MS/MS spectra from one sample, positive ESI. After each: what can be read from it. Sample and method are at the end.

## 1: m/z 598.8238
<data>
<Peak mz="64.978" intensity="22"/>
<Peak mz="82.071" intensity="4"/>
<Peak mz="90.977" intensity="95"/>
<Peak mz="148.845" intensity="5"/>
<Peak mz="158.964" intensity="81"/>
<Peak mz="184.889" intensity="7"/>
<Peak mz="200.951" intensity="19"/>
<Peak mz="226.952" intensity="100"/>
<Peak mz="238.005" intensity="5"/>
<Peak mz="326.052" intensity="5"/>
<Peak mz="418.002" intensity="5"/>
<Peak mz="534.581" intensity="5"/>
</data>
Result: Reads as inorganic or metal-containing ion. Confidence 0.80. Retention 529 s.

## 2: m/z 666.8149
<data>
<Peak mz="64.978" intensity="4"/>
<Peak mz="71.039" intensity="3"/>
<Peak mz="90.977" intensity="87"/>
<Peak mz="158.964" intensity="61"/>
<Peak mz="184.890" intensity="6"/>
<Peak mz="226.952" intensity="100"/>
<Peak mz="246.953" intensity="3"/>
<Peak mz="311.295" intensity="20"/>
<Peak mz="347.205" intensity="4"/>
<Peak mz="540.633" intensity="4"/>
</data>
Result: Reads as inorganic or metal-containing ion. Confidence 0.80. Retention 538 s.

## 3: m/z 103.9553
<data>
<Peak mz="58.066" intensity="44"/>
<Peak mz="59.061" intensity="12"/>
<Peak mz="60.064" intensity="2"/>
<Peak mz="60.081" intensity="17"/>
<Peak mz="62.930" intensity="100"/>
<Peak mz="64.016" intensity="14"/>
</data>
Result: Unknown. Retention 528 s.

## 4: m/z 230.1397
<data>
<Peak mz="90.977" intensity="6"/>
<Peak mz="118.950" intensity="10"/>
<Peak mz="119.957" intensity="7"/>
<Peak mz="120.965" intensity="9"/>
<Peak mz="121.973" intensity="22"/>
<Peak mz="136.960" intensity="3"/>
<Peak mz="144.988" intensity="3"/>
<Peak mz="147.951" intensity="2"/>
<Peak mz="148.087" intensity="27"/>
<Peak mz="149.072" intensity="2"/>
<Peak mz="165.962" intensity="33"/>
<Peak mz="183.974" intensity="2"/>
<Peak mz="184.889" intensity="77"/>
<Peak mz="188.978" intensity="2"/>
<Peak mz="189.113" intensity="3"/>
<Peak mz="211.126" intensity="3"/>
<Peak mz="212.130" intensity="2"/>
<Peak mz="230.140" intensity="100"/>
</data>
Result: Tentative composition C12H16N5+. This ion alone may not settle the call. Much of the strong signal is not assigned to this ion. Retention 543 s.

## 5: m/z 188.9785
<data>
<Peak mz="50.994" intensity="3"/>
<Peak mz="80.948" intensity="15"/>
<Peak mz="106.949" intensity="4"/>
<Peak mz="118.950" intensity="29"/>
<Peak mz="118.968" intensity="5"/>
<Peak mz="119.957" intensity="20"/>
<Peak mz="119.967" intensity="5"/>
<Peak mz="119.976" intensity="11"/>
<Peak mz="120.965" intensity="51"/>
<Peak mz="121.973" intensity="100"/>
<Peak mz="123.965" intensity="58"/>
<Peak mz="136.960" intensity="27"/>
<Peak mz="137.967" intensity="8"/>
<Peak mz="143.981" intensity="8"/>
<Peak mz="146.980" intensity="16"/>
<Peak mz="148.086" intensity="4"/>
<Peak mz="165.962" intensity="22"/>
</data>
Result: Reads as inorganic or metal-containing ion. Confidence 0.80. Retention 533 s.

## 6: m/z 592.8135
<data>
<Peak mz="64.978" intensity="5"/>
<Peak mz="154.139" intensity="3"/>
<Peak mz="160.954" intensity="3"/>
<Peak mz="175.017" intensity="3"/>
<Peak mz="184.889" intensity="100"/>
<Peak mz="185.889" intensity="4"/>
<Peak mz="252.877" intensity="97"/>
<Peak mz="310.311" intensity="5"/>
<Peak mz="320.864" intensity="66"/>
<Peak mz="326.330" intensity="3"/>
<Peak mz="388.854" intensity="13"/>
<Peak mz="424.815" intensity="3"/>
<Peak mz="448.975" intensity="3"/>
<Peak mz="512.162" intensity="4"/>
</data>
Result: Reads as inorganic or metal-containing ion. Confidence 0.80. Retention 531 s.

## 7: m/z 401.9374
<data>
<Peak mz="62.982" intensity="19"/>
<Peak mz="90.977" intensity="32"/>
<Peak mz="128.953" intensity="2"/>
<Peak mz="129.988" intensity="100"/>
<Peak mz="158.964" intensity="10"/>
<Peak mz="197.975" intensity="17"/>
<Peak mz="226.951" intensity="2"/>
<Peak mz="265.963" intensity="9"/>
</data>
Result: Reads as inorganic or metal-containing ion. Confidence 0.80. Retention 533 s.

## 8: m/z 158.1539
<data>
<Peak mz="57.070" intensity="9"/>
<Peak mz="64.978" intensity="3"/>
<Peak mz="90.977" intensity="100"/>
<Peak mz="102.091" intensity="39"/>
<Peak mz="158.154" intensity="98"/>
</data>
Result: Ion C9H20NO+, likely [M+H]+ of C9H19NO; structure open. Retention 542 s.

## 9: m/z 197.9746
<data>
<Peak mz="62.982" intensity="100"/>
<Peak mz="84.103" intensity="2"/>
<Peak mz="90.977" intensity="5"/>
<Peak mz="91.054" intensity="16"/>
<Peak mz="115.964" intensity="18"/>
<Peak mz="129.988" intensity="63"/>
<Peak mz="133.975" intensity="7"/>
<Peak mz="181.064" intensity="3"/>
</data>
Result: Reads as inorganic or metal-containing ion. Confidence 0.80. Retention 540 s.

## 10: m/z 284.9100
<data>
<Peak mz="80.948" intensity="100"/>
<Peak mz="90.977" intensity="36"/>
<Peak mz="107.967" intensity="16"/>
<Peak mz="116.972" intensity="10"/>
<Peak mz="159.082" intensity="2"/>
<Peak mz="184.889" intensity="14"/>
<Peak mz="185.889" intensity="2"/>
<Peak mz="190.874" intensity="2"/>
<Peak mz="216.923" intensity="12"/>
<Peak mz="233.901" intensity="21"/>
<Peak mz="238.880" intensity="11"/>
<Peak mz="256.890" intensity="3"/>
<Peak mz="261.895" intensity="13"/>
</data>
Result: Reads as inorganic or metal-containing ion. Confidence 0.80. Retention 526 s.

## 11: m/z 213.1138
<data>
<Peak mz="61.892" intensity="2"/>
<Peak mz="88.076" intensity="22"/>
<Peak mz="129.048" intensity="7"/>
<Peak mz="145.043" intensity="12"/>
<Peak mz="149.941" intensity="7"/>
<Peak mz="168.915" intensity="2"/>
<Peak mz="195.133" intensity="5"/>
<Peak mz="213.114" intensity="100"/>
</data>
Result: Tentative composition C12H13N4+. This ion alone may not settle the call. Retention 539 s.

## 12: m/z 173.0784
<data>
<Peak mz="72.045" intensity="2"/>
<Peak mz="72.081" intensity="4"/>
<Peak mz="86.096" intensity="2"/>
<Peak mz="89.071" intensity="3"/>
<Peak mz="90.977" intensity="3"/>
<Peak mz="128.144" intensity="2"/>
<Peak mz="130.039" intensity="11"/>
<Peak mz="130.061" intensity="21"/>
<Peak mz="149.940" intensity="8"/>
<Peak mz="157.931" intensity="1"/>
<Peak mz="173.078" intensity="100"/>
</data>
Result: Tentative composition C6H14NaO4+. This ion alone may not settle the call. Retention 543 s.

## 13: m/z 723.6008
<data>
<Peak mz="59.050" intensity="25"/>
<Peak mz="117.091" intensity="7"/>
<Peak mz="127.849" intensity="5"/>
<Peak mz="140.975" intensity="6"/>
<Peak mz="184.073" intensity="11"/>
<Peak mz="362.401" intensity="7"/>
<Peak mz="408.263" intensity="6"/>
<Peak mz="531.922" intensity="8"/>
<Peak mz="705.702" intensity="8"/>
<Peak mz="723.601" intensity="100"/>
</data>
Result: No confident match or formula. Retention 531 s.

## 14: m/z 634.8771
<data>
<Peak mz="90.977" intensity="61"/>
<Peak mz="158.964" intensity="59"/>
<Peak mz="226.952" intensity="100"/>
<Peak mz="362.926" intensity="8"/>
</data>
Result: Reads as inorganic or metal-containing ion. Confidence 0.80. Retention 528 s.

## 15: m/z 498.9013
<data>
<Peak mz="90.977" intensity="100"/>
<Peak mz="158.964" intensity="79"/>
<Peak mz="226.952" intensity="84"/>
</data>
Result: Reads as salt cluster ion (C7H3O10F6Na6+). Confidence 0.96. Retention 525 s.

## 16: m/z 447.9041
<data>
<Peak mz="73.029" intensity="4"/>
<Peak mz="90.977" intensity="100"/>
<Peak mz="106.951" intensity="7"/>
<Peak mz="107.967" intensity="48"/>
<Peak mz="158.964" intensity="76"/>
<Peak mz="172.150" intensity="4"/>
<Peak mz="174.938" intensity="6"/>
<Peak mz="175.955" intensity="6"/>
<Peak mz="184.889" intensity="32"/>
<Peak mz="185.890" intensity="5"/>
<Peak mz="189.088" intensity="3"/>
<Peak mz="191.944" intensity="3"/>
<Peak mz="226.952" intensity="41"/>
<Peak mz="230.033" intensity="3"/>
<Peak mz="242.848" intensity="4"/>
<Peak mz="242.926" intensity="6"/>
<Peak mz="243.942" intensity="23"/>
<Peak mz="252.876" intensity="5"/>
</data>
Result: Reads as inorganic or metal-containing ion. Confidence 0.80. Retention 541 s.

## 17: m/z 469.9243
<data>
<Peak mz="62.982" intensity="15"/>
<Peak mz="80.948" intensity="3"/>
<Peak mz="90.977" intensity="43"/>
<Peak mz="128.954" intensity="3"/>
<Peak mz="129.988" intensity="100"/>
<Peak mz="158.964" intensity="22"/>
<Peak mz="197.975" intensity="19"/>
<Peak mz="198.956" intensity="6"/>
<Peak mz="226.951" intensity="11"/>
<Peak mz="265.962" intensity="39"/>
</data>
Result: Reads as inorganic or metal-containing ion. Confidence 0.80. Retention 539 s.

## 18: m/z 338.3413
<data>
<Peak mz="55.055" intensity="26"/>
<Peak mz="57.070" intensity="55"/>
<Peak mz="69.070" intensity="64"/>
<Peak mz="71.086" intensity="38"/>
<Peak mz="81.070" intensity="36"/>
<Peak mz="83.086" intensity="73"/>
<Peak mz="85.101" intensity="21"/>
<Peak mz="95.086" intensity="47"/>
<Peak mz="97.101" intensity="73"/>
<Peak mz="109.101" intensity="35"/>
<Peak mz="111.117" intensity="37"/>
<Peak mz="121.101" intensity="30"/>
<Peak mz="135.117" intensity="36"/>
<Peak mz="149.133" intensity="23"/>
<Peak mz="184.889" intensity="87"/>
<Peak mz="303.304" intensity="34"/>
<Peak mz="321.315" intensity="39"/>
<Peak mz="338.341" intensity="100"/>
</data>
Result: Composition C22H44NO+; not identified further. Confidence 1.00. Retention 540 s.
Annotated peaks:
338.341 C22H44NO+ precursor
321.315 C22H41O+ (loss of NH3)
303.304 C22H39+ (loss of H2O + NH3)
149.133 C11H17+
135.117 C10H15+
121.101 C9H13+
111.117 C8H15+
109.101 C8H13+
97.101 C7H13+
95.086 C7H11+
85.101 C6H13+
83.086 C6H11+
81.070 C6H9+
71.086 C5H11+
69.070 C5H9+
57.070 C4H9+
55.055 C4H7+

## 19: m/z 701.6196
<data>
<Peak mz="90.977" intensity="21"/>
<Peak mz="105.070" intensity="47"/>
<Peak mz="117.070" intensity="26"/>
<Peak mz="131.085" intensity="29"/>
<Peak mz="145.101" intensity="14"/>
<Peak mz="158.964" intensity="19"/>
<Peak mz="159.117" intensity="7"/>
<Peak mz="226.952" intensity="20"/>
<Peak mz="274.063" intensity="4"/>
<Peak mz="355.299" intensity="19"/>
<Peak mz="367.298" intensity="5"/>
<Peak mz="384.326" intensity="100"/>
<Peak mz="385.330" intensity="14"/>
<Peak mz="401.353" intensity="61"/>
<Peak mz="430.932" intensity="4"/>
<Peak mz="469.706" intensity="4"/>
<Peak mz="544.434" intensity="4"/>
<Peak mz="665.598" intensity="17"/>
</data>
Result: Tentative composition C44H81N2O4+. Confidence 0.67. Retention 535 s.
Annotated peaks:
665.598 C44H77N2O2+ (loss of 2 H2O)
544.434 C34H58NO4+
401.353 C26H45N2O+
384.326 C26H42NO+
367.298 C26H39O+
355.299 C25H39O+
159.117 C12H15+
145.101 C11H13+
131.085 C10H11+
117.070 C9H9+
105.070 C8H9+
Structure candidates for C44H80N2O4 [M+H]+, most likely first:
CCCCCCC(O)CCCCCCCCCCC(=O)NCc1cccc(CNC(=O)CCCCCCCCCCC(O)CCCCCC)c1 (53%)
not listed (47%)

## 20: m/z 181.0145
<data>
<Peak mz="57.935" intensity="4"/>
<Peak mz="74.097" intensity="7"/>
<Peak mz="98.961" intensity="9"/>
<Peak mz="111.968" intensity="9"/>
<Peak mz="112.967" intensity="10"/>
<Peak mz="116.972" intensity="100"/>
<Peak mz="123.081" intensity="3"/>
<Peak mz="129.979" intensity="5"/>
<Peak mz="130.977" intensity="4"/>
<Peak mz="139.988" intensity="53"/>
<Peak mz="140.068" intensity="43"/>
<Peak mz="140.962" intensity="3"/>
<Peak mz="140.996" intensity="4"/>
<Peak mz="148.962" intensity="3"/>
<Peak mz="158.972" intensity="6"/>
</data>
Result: Reads as inorganic or metal-containing ion. Confidence 0.80. Retention 531 s.

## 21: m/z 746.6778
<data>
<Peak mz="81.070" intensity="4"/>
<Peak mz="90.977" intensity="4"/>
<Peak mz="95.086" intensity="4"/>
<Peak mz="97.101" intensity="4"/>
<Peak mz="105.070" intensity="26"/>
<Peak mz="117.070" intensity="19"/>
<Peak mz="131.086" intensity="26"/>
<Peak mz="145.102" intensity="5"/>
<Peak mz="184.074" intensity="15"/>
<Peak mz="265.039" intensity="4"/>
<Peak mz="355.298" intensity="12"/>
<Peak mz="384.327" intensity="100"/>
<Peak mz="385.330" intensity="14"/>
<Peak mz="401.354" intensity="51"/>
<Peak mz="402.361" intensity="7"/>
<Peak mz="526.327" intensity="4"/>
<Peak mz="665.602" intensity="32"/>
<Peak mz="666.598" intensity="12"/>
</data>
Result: No confident match or formula. Retention 532 s.

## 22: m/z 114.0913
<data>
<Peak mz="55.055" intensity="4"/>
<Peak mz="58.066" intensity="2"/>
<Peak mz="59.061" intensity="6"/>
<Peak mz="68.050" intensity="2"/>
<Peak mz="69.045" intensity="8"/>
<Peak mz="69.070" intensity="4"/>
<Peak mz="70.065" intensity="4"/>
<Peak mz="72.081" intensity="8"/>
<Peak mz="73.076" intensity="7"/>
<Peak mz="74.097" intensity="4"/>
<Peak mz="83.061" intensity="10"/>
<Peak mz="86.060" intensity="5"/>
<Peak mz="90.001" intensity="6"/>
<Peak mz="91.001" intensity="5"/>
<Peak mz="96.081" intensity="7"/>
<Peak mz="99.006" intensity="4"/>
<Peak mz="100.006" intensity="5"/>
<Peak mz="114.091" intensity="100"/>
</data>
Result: Ion C6H12NO+, likely [M+H]+ of C6H11NO; structure open. Retention 544 s.

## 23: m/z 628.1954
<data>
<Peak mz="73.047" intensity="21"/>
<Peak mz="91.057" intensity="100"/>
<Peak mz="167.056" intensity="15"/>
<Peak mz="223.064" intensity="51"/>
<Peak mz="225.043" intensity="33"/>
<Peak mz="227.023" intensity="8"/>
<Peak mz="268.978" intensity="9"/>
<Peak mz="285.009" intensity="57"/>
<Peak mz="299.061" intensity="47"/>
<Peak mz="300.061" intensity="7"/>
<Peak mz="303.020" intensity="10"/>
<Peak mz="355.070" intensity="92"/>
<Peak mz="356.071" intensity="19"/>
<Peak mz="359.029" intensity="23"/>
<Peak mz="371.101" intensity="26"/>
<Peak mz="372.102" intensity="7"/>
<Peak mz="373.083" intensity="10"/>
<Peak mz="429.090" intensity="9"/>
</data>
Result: Reads as siloxane background ion. Confidence 0.95. Retention 530 s.

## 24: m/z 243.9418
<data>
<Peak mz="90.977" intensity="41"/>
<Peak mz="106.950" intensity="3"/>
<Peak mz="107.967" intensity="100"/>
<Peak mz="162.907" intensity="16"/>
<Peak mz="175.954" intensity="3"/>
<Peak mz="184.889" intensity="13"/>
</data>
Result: Reads as inorganic or metal-containing ion. Confidence 0.80. Retention 532 s.

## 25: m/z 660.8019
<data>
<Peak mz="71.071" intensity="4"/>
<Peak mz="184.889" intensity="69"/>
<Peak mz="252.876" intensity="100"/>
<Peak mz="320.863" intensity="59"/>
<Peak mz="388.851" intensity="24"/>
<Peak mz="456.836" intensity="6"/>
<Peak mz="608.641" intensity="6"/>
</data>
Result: Reads as inorganic or metal-containing ion. Confidence 0.80. Retention 542 s.

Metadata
Sample metadata: blank injection
